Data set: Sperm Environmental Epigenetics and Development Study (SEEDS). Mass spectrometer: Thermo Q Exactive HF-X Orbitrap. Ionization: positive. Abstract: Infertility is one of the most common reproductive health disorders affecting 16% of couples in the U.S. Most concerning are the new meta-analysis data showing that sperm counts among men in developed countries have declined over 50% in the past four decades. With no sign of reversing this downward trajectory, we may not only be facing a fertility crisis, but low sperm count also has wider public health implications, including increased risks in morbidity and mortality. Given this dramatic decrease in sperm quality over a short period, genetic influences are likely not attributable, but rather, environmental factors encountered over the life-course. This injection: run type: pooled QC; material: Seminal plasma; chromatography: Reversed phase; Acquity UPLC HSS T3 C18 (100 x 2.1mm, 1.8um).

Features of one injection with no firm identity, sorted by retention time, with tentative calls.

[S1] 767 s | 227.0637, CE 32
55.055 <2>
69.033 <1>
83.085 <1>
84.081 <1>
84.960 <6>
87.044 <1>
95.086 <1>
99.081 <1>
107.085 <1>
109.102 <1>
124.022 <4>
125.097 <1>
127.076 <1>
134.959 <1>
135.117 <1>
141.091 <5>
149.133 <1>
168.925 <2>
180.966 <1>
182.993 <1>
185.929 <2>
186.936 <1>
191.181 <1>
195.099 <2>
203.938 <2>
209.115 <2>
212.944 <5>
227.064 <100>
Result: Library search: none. Formula: undetermined. Low-mass fragments fit 87.044 C4H7O2+, 69.033 C4H5O+. The spectrum may be mixed.

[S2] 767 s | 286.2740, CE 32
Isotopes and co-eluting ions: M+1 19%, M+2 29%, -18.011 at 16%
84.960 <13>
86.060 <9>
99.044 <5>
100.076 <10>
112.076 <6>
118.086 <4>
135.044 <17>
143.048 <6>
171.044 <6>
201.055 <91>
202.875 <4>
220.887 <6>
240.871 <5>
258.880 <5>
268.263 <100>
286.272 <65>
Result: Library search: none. Formula: undetermined. Neutral losses: H2O to 268.263. Low-mass fragments fit 100.076 C5H10NO+, 86.060 C4H8NO+.

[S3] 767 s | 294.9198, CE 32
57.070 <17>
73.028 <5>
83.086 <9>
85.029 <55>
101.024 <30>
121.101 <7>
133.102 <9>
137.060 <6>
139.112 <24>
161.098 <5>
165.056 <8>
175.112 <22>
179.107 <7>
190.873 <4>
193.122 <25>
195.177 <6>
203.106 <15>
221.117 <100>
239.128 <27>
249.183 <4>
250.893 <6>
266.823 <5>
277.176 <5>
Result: Likely inorganic or metal-containing ion. This scan alone may not settle the call. The spectrum may be mixed.

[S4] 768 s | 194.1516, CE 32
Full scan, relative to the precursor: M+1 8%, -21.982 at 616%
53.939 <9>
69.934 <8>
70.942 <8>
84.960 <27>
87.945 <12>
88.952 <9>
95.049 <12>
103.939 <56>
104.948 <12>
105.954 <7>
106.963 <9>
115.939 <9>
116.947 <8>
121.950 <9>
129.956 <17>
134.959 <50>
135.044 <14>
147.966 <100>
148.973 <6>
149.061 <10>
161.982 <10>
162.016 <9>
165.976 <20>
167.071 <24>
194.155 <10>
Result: Composition C10H21NNaO+; not identified further. Another ion of the same compound would help confirm this. Some main peaks are unassigned, so the spectrum may be mixed.

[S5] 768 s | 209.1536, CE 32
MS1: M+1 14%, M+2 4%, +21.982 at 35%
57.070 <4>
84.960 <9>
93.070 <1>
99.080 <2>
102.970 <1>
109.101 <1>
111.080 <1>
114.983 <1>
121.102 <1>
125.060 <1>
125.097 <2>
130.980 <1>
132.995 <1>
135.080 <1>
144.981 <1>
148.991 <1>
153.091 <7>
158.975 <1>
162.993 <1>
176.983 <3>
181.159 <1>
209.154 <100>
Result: Likely formula C13H20O2 ([M+H]+, ion C13H21O2+).

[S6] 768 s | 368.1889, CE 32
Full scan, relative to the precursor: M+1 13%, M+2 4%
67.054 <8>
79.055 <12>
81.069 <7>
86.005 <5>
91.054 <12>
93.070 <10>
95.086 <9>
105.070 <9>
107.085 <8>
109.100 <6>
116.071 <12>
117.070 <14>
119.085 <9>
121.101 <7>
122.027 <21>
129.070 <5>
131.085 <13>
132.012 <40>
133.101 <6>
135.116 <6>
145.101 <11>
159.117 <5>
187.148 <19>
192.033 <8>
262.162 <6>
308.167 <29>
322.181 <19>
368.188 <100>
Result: Likely formula C19H29NO4S ([M+H]+, ion C19H30NO4S+).
Fragment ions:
  67.054 C5H7+
  79.055 C6H7+
  81.069 C6H9+
  86.005 C3H4NS+
  91.054 C7H7+
  93.070 C7H9+
  95.086 C7H11+
  105.070 C8H9+
  107.085 C8H11+
  109.100 C8H13+
  116.071 C5H10NO2+
  117.070 C9H9+
  119.085 C9H11+
  121.101 C9H13+
  122.027 C3H8NO2S+
  129.070 C10H9+
  131.085 C10H11+
  132.012 C4H6NO2S+
  133.101 C10H13+
  145.101 C11H13+
  159.117 C12H15+
  187.148 C14H19+
  192.033 C6H10NO4S+
  262.162 C16H24NS+
  308.167 C17H26NO2S+
  368.188 precursor

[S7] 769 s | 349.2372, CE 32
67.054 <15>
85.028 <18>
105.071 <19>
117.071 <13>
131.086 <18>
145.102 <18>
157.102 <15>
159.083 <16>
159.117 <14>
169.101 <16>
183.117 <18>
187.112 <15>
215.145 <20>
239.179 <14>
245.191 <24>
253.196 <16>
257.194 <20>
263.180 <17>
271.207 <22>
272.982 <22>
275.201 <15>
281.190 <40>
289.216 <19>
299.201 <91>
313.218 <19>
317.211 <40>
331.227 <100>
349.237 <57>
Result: Tentatively Prostaglandin E2 methyl ester, CCCCCC(O)C=CC1C(O)CC(=O)C1CC=CCCCC(=O)OC or a related isomer (C21H34O5, [M+H-H2O]+). The spectrum may be mixed.
Chance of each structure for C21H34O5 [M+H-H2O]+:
  Prostaglandin E2 methyl ester, CCCCCC(O)C=CC1C(O)CC(=O)C1CC=CCCCC(=O)OC (0.35)
  CCCCCC(O)C=CC1C(O)CC2OC(=CCCCC(=O)OC)CC21 (0.04)
  other (0.61)
Fragment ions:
  67.054 C5H7+
  85.028 C4H5O2+
  117.071 C9H9+
  131.086 C10H11+
  145.102 C11H13+
  157.102 C12H13+
  159.117 C12H15+
  169.101 C13H13+
  183.117 C14H15+
  187.112 C13H15O+
  239.179 C18H23+
  245.191 C17H25O+
  253.196 C19H25+
  263.180 C20H23+
  271.207 C19H27O+
  275.201 C18H27O2+
  281.190 C20H25O+
  289.216 C19H29O2+
  299.201 C20H27O2+
  313.218 C21H29O2+
  317.211 C20H29O3+
  331.227 C21H31O3+
  349.237 precursor

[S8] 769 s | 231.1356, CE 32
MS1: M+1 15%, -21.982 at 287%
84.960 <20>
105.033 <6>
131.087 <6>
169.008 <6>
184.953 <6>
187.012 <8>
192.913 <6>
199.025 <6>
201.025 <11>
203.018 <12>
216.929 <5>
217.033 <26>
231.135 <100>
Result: Best ion formula, uncertain: C13H20NaO2+. Another ion of the same compound would help confirm this.

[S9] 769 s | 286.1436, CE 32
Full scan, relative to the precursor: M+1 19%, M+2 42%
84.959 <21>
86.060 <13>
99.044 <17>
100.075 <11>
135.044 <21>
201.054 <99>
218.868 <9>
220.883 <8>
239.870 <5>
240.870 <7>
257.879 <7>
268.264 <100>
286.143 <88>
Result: Composition C17H20NO3+; not identified further. This scan alone may not settle the call.
Fragment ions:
  86.060 C4H8NO+
  99.044 C5H7O2+
  100.075 C5H10NO+
  135.044 C8H7O2+
  201.054 C12H9O3+
  286.143 precursor

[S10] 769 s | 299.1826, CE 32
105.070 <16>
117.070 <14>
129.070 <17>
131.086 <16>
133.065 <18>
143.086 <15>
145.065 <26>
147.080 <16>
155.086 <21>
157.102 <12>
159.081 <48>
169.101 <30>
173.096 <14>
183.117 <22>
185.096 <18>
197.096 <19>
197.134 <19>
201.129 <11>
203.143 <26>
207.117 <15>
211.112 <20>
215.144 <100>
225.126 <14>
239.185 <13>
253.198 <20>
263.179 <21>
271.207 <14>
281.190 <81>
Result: Best ion formula, uncertain: C20H25O2+. The selected precursor is its M+2 isotope peak. The spectrum may be mixed.

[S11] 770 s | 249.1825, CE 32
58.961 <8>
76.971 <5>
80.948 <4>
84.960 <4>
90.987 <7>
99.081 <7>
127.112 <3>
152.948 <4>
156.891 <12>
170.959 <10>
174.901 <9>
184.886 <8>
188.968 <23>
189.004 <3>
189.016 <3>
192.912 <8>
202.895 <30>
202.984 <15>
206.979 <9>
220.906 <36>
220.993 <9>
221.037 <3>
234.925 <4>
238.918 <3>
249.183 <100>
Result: Likely inorganic or metal-containing ion. The spectrum may be mixed.

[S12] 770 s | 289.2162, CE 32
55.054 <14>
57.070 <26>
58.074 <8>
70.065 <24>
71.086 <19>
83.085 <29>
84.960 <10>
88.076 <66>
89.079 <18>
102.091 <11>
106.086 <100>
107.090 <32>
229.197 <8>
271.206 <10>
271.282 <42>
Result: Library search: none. Formula: undetermined. Low-mass fragments fit 88.076 C4H10NO+, 83.085 C6H11+, 71.086 C5H11+, 70.065 C4H8N+, 57.070 C4H9+, 55.054 C4H7+. Possible markers: 70.065 (proline immonium). The spectrum may be mixed.

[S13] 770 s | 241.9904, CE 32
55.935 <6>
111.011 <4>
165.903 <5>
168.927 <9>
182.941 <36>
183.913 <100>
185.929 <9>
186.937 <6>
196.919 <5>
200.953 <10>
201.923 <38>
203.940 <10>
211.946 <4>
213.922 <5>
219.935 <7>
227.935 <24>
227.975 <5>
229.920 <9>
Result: Likely inorganic or metal-containing ion. The spectrum may be mixed.

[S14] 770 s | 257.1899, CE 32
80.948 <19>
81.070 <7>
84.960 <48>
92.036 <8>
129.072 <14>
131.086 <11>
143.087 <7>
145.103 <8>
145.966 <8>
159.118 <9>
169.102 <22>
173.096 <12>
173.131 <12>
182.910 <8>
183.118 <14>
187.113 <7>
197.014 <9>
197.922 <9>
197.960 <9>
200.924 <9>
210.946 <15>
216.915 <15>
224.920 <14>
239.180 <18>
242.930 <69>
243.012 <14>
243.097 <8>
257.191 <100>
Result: Composition C18H25O+; not identified further. This scan alone may not settle the call. The spectrum may be mixed.

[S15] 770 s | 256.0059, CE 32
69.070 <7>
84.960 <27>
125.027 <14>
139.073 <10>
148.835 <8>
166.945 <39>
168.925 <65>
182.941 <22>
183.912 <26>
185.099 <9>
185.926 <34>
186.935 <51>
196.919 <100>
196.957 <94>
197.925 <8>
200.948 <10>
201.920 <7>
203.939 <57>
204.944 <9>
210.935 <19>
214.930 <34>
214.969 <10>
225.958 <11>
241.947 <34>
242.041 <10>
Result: Likely inorganic or metal-containing ion. The spectrum may be mixed.

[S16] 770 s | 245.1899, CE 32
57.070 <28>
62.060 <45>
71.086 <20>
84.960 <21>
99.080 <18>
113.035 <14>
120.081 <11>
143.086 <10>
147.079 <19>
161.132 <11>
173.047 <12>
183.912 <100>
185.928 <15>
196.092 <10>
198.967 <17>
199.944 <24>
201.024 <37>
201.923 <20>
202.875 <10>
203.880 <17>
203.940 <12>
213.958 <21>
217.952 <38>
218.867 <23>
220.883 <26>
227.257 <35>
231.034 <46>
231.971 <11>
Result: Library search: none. Formula: undetermined. Low-mass fragments fit 161.132 C12H17+, 143.086 C11H11+, 71.086 C5H11+, 57.070 C4H9+. The spectrum may be mixed.

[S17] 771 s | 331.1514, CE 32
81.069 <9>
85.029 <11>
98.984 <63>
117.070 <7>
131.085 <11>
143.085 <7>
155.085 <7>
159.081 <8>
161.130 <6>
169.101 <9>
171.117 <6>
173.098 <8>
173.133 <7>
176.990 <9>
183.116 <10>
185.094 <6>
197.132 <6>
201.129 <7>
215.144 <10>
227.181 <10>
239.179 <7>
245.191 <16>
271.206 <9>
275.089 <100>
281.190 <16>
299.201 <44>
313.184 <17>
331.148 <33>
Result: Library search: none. Formula: undetermined. Neutral losses: C4H8 to 275.089. Low-mass fragments fit 173.133 C13H17+, 171.117 C13H15+, 169.101 C13H13+, 143.085 C11H11+, 117.070 C9H9+, 85.029 C4H5O2+, 81.069 C6H9+. The spectrum may be mixed.

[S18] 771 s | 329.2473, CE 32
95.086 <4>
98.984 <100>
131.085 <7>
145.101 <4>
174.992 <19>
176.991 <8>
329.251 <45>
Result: Composition C22H33O2+; not identified further. This scan alone may not settle the call. Some main peaks are unassigned, so the spectrum may be mixed. The spectrum may be mixed.

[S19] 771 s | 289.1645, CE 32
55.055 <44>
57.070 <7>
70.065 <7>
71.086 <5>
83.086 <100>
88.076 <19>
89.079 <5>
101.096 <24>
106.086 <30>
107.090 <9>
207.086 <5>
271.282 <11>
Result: Best ion formula, uncertain: C14H25O6+. The spectrum may be mixed.
Chance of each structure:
  1,3,10,12-tetraoxacyclooctadecane-2,11-dione, O=C1OCCCCCCOC(=O)OCCCCCCO1 as [M+H]+ (0.33)
  4-methyl-4-propan-2-yl-1,3-dioxolan-2-one, CC(C)C1(C)COC(=O)O1 as [2M+H]+ (0.04)
  other (0.63)
Fragment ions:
  55.055 C4H7+
  57.070 C4H9+
  71.086 C5H11+
  83.086 C6H11+
  101.096 C6H13O+
  207.086 C8H15O6+
